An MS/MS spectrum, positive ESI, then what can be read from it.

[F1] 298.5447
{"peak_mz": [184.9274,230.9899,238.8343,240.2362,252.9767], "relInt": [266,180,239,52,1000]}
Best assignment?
Likely inorganic or metal-containing ion. tR 16.7 min.

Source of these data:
Species: Fungi
Acquired on: amaZon X
Study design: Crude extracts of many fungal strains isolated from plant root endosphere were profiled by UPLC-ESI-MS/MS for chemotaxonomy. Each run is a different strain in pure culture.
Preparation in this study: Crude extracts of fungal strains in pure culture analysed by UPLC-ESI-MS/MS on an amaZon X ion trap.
Sample metadata: setting: root endosphere isolate; material: crude extract of pure fungal culture; method: UPLC-ESI-MS/MS, amaZon X
Project: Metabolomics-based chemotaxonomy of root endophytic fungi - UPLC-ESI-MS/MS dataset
Tags: Endophytes, Fungi
Repository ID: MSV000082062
